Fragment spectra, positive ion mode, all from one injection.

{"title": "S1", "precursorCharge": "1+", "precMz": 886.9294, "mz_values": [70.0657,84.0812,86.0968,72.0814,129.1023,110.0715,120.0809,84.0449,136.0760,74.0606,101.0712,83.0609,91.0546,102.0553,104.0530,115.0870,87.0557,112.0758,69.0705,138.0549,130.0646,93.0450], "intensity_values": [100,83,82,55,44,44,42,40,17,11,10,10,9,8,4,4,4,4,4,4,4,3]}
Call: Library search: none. No confident formula. By mass alone: 86.0968 C5H12N+, 84.0812 C5H10N+, 70.0657 C4H8N+. Often a marker: 86.0968 (leucine or isoleucine immonium), 84.0812 (lysine or pipecolate immonium), 70.0657 (proline immonium); isomers are possible. RT = 367 s

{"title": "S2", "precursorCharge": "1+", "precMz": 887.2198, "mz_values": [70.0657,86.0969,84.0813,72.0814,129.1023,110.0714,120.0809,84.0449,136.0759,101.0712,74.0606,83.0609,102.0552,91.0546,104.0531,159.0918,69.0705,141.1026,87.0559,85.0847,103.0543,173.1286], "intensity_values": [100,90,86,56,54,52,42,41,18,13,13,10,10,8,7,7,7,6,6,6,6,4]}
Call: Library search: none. No confident formula. By mass alone: 86.0969 C5H12N+, 84.0813 C5H10N+, 70.0657 C4H8N+. Often a marker: 86.0969 (leucine or isoleucine immonium), 84.0813 (lysine or pipecolate immonium), 70.0657 (proline immonium); isomers are possible. RT = 366 s

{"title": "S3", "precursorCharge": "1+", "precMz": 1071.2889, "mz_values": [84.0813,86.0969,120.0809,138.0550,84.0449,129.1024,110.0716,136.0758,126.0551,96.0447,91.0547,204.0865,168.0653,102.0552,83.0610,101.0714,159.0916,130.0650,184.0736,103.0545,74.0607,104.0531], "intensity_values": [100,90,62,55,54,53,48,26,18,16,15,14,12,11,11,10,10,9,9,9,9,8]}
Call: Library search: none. No confident formula. By mass alone: 120.0809 C8H10N+, 86.0969 C5H12N+, 84.0813 C5H10N+. Often a marker: 120.0809 (phenylalanine immonium), 84.0813 (lysine or pipecolate immonium); isomers are possible. RT = 353 s

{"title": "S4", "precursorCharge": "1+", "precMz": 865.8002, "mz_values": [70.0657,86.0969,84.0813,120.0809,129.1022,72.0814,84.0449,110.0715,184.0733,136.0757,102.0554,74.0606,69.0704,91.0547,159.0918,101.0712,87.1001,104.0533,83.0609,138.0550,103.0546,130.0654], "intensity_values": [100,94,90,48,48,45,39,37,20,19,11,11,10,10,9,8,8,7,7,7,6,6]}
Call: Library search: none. No confident formula. By mass alone: 86.0969 C5H12N+, 84.0813 C5H10N+, 70.0657 C4H8N+. Often a marker: 84.0813 (lysine or pipecolate immonium), 70.0657 (proline immonium); isomers are possible. RT = 354 s

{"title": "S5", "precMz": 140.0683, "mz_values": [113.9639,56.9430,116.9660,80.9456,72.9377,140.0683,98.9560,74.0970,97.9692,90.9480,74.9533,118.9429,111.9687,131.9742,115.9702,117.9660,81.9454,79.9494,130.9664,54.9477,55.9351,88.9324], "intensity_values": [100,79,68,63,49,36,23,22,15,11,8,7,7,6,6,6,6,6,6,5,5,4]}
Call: Likely inorganic or metal-containing ion. RT = 450 s

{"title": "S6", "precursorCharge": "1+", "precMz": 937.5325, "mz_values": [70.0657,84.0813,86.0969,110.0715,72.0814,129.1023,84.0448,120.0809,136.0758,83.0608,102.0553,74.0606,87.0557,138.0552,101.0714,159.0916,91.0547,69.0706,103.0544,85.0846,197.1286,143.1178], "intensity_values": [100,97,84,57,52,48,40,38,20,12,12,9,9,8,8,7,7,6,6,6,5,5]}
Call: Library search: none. No confident formula. By mass alone: 86.0969 C5H12N+, 84.0813 C5H10N+, 70.0657 C4H8N+. Often a marker: 86.0969 (leucine or isoleucine immonium), 84.0813 (lysine or pipecolate immonium), 70.0657 (proline immonium); isomers are possible. RT = 361 s

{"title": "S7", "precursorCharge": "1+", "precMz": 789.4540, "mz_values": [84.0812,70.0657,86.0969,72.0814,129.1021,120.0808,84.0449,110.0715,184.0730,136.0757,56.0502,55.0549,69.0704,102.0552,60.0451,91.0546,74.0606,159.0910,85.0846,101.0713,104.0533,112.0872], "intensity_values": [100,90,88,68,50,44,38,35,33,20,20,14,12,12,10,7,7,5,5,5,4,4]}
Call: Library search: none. No confident formula. By mass alone: 86.0969 C5H12N+, 84.0812 C5H10N+, 70.0657 C4H8N+. Often a marker: 84.0812 (lysine or pipecolate immonium), 70.0657 (proline immonium); isomers are possible. RT = 368 s

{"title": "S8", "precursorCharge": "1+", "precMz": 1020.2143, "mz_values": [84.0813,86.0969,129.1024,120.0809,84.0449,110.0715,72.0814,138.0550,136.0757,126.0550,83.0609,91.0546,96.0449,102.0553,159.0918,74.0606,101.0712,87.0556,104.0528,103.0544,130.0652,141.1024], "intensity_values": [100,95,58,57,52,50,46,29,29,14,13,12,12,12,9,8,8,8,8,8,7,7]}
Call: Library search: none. No confident formula. By mass alone: 120.0809 C8H10N+, 86.0969 C5H12N+, 84.0813 C5H10N+. Often a marker: 120.0809 (phenylalanine immonium), 86.0969 (leucine or isoleucine immonium), 84.0813 (lysine or pipecolate immonium); isomers are possible. RT = 358 s

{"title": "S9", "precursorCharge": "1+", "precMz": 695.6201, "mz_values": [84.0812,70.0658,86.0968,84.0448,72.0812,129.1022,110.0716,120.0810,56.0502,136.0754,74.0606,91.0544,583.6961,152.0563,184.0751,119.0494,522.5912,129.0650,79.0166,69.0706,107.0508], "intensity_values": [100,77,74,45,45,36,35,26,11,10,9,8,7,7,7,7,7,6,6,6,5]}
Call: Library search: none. No confident formula. By mass alone: 86.0968 C5H12N+, 84.0812 C5H10N+, 70.0658 C4H8N+. Often a marker: 84.0812 (lysine or pipecolate immonium), 70.0658 (proline immonium); isomers are possible. RT = 365 s

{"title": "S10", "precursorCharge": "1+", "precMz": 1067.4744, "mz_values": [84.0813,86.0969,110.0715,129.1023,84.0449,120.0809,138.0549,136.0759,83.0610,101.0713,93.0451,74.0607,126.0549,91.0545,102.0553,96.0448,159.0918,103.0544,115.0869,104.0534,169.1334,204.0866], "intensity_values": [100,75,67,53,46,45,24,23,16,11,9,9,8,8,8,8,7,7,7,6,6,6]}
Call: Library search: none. No confident formula. By mass alone: 110.0715 C5H8N3+, 86.0969 C5H12N+, 84.0813 C5H10N+. Often a marker: 110.0715 (histidine immonium), 86.0969 (leucine or isoleucine immonium), 84.0813 (lysine or pipecolate immonium); isomers are possible. RT = 361 s

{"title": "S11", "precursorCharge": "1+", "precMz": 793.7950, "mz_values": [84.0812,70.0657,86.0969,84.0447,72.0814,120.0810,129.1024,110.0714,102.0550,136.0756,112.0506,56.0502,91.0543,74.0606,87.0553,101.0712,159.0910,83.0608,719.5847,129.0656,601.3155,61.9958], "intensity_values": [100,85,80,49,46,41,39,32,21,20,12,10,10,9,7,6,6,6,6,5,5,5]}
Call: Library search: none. No confident formula. By mass alone: 86.0969 C5H12N+, 84.0812 C5H10N+, 70.0657 C4H8N+. Often a marker: 86.0969 (leucine or isoleucine immonium), 84.0812 (lysine or pipecolate immonium), 70.0657 (proline immonium); isomers are possible. RT = 373 s

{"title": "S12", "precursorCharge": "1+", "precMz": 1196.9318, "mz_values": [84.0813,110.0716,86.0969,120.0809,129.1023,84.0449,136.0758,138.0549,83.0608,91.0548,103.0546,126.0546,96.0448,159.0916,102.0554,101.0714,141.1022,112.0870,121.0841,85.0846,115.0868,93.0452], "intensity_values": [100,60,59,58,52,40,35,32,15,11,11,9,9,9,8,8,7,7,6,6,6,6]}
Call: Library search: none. No confident formula. By mass alone: 110.0716 C5H8N3+, 86.0969 C5H12N+, 84.0813 C5H10N+. Often a marker: 110.0716 (histidine immonium), 86.0969 (leucine or isoleucine immonium), 84.0813 (lysine or pipecolate immonium); isomers are possible. RT = 364 s

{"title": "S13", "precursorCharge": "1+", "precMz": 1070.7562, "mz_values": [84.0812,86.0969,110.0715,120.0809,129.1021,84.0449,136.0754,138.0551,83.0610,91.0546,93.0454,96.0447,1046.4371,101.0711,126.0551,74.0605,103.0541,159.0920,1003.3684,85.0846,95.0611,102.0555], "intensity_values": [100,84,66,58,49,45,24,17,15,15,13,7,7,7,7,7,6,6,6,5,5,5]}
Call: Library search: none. No confident formula. By mass alone: 110.0715 C5H8N3+, 86.0969 C5H12N+, 84.0812 C5H10N+. Often a marker: 110.0715 (histidine immonium), 86.0969 (leucine or isoleucine immonium), 84.0812 (lysine or pipecolate immonium); isomers are possible. RT = 370 s

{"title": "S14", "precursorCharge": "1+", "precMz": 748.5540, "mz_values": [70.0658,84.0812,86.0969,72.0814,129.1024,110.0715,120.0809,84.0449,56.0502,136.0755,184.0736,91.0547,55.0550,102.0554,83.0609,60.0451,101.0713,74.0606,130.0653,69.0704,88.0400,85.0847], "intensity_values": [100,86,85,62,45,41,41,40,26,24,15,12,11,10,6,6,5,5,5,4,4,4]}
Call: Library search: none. No confident formula. By mass alone: 86.0969 C5H12N+, 84.0812 C5H10N+, 70.0658 C4H8N+. Often a marker: 84.0812 (lysine or pipecolate immonium), 70.0658 (proline immonium); isomers are possible. RT = 363 s

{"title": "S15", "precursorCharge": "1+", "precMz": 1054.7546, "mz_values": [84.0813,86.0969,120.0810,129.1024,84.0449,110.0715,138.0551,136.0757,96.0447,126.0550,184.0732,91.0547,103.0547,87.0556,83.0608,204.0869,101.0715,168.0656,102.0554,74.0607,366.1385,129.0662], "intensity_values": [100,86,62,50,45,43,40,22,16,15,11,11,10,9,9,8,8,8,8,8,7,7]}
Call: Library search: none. No confident formula. By mass alone: 120.0810 C8H10N+, 86.0969 C5H12N+, 84.0813 C5H10N+. Often a marker: 120.0810 (phenylalanine immonium), 84.0813 (lysine or pipecolate immonium); isomers are possible. RT = 351 s

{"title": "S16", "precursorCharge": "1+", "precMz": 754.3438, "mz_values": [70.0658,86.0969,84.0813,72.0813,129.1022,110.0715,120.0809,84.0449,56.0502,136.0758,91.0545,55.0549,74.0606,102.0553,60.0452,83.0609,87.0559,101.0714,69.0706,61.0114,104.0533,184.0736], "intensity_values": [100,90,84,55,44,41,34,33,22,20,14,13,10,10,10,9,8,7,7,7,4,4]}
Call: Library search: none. No confident formula. By mass alone: 86.0969 C5H12N+, 84.0813 C5H10N+, 70.0658 C4H8N+. Often a marker: 84.0813 (lysine or pipecolate immonium), 70.0658 (proline immonium); isomers are possible. RT = 361 s

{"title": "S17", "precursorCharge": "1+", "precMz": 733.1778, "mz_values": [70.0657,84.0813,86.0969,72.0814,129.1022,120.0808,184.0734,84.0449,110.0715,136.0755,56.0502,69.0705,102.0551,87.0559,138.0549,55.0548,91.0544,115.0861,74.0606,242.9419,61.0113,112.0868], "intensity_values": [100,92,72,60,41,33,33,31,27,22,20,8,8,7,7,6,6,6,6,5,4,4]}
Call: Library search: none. No confident formula. By mass alone: 86.0969 C5H12N+, 84.0813 C5H10N+, 70.0657 C4H8N+. Often a marker: 84.0813 (lysine or pipecolate immonium), 70.0657 (proline immonium); isomers are possible. RT = 366 s

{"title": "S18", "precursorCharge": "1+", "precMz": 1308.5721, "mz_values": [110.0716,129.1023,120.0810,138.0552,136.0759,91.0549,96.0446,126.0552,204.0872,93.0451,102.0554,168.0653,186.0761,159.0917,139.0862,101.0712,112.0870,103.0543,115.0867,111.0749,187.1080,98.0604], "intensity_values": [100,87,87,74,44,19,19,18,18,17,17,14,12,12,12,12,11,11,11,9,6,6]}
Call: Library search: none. No confident formula. By mass alone: 120.0810 C8H10N+, 110.0716 C5H8N3+, 91.0549 C7H7+. Often a marker: 120.0810 (phenylalanine immonium), 110.0716 (histidine immonium), 91.0549 (benzyl or tropylium); isomers are possible. RT = 362 s

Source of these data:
Organism: Mus musculus
Acquired on: Q Exactive
Study design: Untargeted LC-MS of mouse heart slices, examined for carnitine-related metabolites in positive mode. Slices were extracted with different solvent schemes, and vehicle and carnitine-treated slices plus blanks and pooled QC were run.
Method: C8 column, positive mode, Q Exactive
Material: heart slices
Extract: methanol-water (1:1)
Latitude and longitude as deposited: 35.19 N, 97.44 W
Study: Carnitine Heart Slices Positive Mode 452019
